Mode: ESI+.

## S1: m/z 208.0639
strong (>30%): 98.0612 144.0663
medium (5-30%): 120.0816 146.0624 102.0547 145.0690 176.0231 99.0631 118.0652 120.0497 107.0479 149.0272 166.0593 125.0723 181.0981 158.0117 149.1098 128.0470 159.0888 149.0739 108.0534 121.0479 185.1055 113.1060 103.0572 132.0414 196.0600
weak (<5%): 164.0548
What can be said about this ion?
Tentative composition C7H14NO4S+. The call may need more than this one scan. tR 156 s.

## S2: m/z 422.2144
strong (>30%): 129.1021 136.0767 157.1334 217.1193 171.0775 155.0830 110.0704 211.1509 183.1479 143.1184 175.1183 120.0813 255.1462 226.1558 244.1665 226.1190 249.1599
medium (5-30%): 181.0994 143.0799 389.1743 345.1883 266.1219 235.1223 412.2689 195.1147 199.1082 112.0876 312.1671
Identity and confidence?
Low-mass fragments fit 143.1184 C7H15N2O+, 136.0767 C8H10NO+, 120.0813 C8H10N+. Possible markers: 136.0767 (tyrosine immonium), 120.0813 (phenylalanine immonium). tR 226 s.

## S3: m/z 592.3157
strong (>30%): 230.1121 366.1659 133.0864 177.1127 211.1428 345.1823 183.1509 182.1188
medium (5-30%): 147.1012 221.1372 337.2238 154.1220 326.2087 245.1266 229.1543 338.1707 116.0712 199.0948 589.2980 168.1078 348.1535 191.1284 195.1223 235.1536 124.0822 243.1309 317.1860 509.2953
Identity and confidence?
Low-mass fragments fit 133.0864 C6H13O3+, 116.0712 C5H10NO2+. Possible markers: 133.0864 (polyethylene glycol unit). tR 392 s.

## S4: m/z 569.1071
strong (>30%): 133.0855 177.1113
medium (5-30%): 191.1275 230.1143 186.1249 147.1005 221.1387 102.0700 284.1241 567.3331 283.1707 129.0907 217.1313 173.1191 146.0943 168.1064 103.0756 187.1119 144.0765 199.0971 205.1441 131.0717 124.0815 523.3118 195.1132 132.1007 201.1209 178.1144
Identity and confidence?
Low-mass fragments fit 144.0765 C5H10N3O2+, 103.0756 C5H11O2+. tR 401 s.

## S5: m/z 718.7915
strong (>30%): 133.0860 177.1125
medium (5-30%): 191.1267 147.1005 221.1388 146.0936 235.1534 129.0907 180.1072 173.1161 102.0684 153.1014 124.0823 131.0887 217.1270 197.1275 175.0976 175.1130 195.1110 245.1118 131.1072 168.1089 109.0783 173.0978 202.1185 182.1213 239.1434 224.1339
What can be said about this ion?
Low-mass fragments fit 131.1072 C7H15O2+. tR 410 s.

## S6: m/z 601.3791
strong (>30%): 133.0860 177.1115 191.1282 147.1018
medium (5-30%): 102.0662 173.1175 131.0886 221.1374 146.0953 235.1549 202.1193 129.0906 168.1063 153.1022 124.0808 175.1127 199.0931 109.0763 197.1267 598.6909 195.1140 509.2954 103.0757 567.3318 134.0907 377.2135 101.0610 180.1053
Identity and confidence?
Low-mass fragments fit 147.1018 C7H15O3+, 109.0763 C6H9N2+, 103.0757 C5H11O2+, 102.0662 C3H8N3O+. tR 425 s.

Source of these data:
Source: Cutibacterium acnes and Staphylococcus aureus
Instrument: maXis
Study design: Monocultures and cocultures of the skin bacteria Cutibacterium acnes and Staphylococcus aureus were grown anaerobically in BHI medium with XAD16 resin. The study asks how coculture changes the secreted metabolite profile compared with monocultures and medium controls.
This injection: material: culture XAD16 extract; setting: anaerobic; extract: methanol-water (4:1); strain: KPA171202 and JE2; medium: BHI with XAD16; treatment: coculture; method: C18 reversed phase, maXis Q-TOF, ESI positive
Project: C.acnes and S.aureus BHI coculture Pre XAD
